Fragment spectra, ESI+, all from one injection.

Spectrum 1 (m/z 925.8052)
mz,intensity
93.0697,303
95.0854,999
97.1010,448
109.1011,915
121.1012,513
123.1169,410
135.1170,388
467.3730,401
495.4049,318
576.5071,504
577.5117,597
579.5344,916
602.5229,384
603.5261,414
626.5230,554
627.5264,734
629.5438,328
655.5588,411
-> Tentative composition C59H106NO6+. It comes off at 71.1 min.

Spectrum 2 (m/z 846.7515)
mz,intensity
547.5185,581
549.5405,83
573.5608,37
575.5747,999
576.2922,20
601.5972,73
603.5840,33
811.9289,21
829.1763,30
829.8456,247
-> Tentative composition C53H100NO6+. It comes off at 70.5 min.
Annotated peaks: 575.5747 C39H75O2+

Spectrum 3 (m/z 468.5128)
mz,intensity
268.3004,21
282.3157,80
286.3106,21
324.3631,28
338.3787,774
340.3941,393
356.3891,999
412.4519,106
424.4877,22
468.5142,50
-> Tentative composition C31H66NO+. It comes off at 70.8 min.
Annotated peaks: 282.3157 C19H40N+ | 338.3787 C23H48N+ | 340.3941 C23H50N+ | 356.3891 C23H50NO+ | 412.4519 C27H58NO+ | 468.5142 C31H66NO+ (precursor)

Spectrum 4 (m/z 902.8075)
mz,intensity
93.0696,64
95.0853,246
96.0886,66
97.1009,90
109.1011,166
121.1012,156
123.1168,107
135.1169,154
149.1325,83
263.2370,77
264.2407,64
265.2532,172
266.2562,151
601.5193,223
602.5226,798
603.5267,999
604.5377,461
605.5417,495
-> Low-mass fragments fit 149.1325 C11H17+, 135.1169 C10H15+, 123.1168 C9H15+, 121.1012 C9H13+, 109.1011 C8H13+, 97.1009 C7H13+, 95.0853 C7H11+, 93.0696 C7H9+. It comes off at 71.5 min.

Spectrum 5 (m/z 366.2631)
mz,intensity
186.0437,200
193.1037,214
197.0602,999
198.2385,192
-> Tentative composition C21H36NO4+. It comes off at 71.1 min.

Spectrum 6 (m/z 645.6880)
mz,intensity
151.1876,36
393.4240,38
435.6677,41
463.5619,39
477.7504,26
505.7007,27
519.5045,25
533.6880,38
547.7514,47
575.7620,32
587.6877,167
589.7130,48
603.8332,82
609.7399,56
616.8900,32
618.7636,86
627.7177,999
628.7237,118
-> Likely inorganic or metal-containing ion. It comes off at 70.7 min.

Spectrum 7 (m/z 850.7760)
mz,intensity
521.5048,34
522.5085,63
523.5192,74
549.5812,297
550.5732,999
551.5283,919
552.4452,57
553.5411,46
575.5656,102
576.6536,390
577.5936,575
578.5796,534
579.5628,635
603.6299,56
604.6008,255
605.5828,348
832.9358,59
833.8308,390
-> Tentative composition C53H102NO6+. What was isolated is the M+2 isotope of that ion. It comes off at 71.3 min.

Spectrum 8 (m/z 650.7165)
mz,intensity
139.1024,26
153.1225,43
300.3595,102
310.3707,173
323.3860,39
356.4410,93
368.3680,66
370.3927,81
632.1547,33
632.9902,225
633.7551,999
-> Tentative composition C44H92NO+. A better scan would help confirm this. It comes off at 71.0 min.

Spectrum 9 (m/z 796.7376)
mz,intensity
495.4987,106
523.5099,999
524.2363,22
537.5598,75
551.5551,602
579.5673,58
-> Tentative composition C49H98NO6+. It comes off at 71.3 min.
Annotated peaks: 523.5099 C34H67O3+ | 537.5598 C36H73O2+

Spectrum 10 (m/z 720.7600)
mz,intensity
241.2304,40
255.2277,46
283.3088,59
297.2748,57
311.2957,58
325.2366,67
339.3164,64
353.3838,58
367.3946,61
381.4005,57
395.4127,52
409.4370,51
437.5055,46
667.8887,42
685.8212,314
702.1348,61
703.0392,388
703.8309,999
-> Tentative composition C48H98NO2+. A better scan would help confirm this. Some main peaks are unassigned, so the spectrum may be mixed. It comes off at 70.6 min.

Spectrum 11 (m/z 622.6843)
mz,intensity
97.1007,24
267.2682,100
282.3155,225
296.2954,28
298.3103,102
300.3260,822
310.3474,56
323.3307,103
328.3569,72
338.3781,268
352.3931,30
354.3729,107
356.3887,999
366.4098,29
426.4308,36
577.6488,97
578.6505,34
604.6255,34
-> Formula candidates: C42H88NO+ 0.78. Under C42H88NO+: main product ions: 356.3887 C23H50NO+, 354.3729 C23H48NO+, 338.3781 C23H48N+, 328.3569 C21H46NO+, 323.3307 C22H43O+, 310.3474 C21H44N+, 300.3260 C19H42NO+, 298.3103 C19H40NO+, 282.3155 C19H40N+, 267.2682 C18H35O+. It comes off at 71.2 min.

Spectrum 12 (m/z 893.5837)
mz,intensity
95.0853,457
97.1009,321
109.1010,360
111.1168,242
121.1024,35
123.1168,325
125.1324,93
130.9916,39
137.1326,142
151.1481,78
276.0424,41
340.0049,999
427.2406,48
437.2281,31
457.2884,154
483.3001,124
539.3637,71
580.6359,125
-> Low-mass fragments fit 151.1481 C11H19+, 137.1326 C10H17+, 125.1324 C9H17+, 123.1168 C9H15+, 111.1168 C8H15+, 109.1010 C8H13+, 97.1009 C7H13+, 95.0853 C7H11+. It comes off at 71.3 min.

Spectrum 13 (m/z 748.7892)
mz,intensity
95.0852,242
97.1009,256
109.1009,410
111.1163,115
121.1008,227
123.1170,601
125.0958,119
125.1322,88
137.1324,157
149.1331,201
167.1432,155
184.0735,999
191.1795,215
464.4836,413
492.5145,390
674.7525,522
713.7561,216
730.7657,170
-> Low-mass fragments fit 167.1432 C11H19O+, 149.1331 C11H17+, 137.1324 C10H17+, 125.1322 C9H17+, 123.1170 C9H15+, 121.1008 C9H13+, 111.1163 C8H15+, 109.1009 C8H13+, 97.1009 C7H13+, 95.0852 C7H11+. It comes off at 71.4 min.

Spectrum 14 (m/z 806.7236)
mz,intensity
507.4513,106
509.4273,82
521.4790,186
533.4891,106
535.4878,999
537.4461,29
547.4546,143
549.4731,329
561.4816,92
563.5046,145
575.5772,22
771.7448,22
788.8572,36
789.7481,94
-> Tentative composition C50H96NO6+. It comes off at 70.3 min.

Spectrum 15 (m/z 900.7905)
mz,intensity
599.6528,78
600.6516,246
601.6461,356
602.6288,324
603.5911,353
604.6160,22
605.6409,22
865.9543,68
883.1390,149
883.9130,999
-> Tentative composition C57H104NO6+. What was isolated is the M+2 isotope of that ion. It comes off at 70.8 min.

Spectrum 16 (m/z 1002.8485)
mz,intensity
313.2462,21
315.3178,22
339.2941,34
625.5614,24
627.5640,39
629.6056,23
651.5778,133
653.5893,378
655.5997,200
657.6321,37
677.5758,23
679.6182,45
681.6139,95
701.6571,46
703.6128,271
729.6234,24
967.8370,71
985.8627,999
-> Tentative composition C65H112NO6+. Some main peaks are unassigned, so the spectrum may be mixed. It comes off at 71.7 min.

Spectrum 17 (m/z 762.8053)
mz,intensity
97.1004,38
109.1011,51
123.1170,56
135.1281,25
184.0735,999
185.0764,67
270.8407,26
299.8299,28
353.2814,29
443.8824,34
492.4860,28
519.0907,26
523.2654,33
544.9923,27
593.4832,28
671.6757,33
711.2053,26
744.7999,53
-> Low-mass fragments fit 123.1170 C9H15+, 109.1011 C8H13+. It comes off at 71.6 min.

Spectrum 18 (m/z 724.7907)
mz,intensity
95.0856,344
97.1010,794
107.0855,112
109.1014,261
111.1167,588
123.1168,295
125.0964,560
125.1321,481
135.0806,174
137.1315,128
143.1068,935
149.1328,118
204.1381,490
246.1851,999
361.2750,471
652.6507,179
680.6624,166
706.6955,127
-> Low-mass fragments fit 149.1328 C11H17+, 143.1068 C8H15O2+, 135.0806 C9H11O+, 125.1321 C9H17+, 125.0964 C8H13O+, 123.1168 C9H15+, 111.1167 C8H15+, 109.1014 C8H13+, 107.0855 C8H11+, 97.1010 C7H13+, 95.0856 C7H11+. It comes off at 70.6 min.

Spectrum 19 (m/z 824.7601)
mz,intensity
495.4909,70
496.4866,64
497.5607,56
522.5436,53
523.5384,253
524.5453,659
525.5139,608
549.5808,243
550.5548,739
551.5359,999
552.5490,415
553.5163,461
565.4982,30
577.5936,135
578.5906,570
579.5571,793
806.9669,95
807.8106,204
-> Tentative composition C51H100NO6+. What was isolated is the M+2 isotope of that ion. It comes off at 71.4 min.

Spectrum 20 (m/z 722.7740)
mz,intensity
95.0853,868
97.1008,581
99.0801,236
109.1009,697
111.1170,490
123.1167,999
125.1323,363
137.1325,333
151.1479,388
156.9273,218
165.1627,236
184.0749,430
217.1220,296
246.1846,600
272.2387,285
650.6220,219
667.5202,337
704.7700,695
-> Formula candidates: C48H100NO2+ 0.84. If right, neutral C48H96O2, [M+NH4]+. Under C48H100NO2+: fragments: 151.1479 C11H19+, 137.1325 C10H17+, 125.1323 C9H17+, 123.1167 C9H15+, 111.1170 C8H15+, 109.1009 C8H13+, 99.0801 C6H11O+, 97.1008 C7H13+, 95.0853 C7H11+. It comes off at 70.5 min.

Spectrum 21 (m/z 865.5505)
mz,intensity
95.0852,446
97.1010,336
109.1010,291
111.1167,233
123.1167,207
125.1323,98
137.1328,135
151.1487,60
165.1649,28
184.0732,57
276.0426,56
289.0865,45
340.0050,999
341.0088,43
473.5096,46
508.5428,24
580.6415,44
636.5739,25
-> Low-mass fragments fit 151.1487 C11H19+, 137.1328 C10H17+, 125.1323 C9H17+, 123.1167 C9H15+, 111.1167 C8H15+, 109.1010 C8H13+, 97.1010 C7H13+, 95.0852 C7H11+. It comes off at 70.4 min.

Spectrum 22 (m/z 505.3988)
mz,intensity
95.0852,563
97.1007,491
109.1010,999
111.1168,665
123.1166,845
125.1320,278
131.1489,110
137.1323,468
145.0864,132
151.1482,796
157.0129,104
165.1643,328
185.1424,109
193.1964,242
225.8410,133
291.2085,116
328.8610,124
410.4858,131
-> Low-mass fragments fit 165.1643 C12H21+, 151.1482 C11H19+, 145.0864 C7H13O3+, 137.1323 C10H17+, 125.1320 C9H17+, 123.1166 C9H15+, 111.1168 C8H15+, 109.1010 C8H13+, 97.1007 C7H13+, 95.0852 C7H11+. It comes off at 70.9 min.

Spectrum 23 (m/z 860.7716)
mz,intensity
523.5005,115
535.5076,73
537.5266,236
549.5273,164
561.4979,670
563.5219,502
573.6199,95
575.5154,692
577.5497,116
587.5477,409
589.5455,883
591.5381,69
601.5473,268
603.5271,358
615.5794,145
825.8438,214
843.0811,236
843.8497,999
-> Tentative composition C54H102NO6+. It comes off at 71.2 min.

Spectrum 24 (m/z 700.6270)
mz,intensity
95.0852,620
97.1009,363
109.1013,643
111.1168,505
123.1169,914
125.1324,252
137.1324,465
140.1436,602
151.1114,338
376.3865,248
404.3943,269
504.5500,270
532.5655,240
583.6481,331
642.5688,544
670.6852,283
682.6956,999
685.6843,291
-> Tentative composition C42H86NO4S+. A better scan would help confirm this. It comes off at 70.3 min.
Annotated peaks: 95.0852 C7H11+ | 97.1009 C7H13+ | 109.1013 C8H13+ | 111.1168 C8H15+ | 123.1169 C9H15+ | 125.1324 C9H17+ | 137.1324 C10H17+ | 151.1114 C10H15O+ | 504.5500 C35H70N+

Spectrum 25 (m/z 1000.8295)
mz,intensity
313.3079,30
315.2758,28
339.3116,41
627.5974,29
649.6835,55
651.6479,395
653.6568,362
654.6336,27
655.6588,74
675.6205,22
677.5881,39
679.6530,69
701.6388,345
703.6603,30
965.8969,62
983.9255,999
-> Tentative composition C65H110NO6+. It comes off at 71.1 min.

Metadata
Sample origin: Homo sapiens
Instrument: LTQ Orbitrap Velos
Study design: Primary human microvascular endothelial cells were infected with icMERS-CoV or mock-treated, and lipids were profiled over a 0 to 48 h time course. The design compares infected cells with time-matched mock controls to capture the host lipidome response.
Sample metadata: treatment: icMERS-CoV infection; method: lipidomics, positive mode, HSS T3 column, LTQ Orbitrap Velos; time: 36 h; extract: MPLEx chloroform phase (lipids); material: primary human microvascular endothelial cells
Dataset: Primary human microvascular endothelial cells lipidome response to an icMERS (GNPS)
Keywords: omics, lipidomics, MERS-CoV
